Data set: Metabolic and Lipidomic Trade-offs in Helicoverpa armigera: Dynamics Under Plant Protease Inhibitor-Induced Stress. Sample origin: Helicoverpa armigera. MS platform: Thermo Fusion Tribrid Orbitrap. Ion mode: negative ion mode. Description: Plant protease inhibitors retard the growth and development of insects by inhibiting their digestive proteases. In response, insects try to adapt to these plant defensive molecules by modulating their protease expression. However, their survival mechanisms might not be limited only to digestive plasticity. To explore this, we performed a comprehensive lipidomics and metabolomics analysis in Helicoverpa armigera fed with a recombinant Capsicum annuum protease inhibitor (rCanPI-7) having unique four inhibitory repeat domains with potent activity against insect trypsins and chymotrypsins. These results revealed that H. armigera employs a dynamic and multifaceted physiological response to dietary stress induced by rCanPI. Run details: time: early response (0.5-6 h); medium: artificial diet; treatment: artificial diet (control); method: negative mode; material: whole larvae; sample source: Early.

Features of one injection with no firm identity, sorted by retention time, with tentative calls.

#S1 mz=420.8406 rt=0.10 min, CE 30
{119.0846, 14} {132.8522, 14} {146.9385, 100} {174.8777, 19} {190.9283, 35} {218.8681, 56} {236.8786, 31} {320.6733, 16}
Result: Reads as inorganic or metal-containing ion. (p = 0.80)

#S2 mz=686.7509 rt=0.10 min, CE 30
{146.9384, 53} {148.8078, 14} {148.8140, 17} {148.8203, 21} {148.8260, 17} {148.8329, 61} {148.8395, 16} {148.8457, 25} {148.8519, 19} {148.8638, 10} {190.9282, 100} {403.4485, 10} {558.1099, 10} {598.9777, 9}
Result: Reads as inorganic or metal-containing ion. (p = 0.80)

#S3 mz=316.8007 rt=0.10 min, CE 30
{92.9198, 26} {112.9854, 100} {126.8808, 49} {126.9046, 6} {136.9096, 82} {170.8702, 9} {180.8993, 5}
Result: Reads as inorganic or metal-containing ion. (p = 0.80) The spectrum may be mixed.

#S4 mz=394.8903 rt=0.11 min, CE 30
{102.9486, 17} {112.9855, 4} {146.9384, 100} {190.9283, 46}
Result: Reads as inorganic or metal-containing ion. (p = 0.80)

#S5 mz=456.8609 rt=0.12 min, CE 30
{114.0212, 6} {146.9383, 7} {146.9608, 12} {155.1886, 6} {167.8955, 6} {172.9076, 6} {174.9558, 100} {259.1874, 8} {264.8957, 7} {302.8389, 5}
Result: Reads as inorganic or metal-containing ion. (p = 0.80)

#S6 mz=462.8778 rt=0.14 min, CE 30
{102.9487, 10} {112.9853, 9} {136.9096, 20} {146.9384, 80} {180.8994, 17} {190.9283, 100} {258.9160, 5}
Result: Reads as inorganic or metal-containing ion. (p = 0.80)

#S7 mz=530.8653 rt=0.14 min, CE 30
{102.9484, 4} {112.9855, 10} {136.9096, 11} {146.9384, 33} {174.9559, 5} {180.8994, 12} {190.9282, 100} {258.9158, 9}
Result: Reads as inorganic or metal-containing ion. (p = 0.80)

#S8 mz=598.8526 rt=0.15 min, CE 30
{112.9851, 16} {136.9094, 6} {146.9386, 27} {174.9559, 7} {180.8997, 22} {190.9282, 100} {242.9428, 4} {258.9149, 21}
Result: Reads as inorganic or metal-containing ion. (p = 0.80)

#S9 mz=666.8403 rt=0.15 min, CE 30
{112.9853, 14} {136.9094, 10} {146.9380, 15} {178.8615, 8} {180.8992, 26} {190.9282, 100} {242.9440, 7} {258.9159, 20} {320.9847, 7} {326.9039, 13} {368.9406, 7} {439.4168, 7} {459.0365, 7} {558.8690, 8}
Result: Reads as inorganic or metal-containing ion. A better scan would help confirm this. (p = 0.78)

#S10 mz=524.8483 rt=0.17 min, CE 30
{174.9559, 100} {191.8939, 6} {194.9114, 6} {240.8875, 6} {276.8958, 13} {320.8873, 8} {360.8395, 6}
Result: Reads as inorganic or metal-containing ion. (p = 0.80)

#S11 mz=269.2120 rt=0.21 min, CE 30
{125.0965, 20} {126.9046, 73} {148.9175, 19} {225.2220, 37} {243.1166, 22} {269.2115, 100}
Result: Losses from the precursor: CO2 to 225.2220. Ion formula probably C16H29O3-.

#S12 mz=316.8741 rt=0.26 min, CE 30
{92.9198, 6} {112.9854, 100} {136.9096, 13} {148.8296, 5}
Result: Reads as inorganic or metal-containing ion. (p = 0.80) The spectrum may be mixed.

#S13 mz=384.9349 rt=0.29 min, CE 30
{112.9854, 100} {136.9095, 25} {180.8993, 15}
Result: Likely salt cluster ion: C6O6F9Na2-. (p = 0.94)

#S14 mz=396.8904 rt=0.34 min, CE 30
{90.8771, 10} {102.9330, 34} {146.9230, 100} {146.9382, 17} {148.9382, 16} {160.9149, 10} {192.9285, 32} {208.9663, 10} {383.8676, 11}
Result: Reads as inorganic or metal-containing ion. (p = 0.80)

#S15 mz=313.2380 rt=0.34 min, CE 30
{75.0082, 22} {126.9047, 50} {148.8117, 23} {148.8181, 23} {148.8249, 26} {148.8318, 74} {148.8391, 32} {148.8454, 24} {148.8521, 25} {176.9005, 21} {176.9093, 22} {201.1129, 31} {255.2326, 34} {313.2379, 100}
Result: Likely formula C18H34O4 ([M-H]-, ion C18H33O4-). Much of the strong signal is not assigned to this ion.
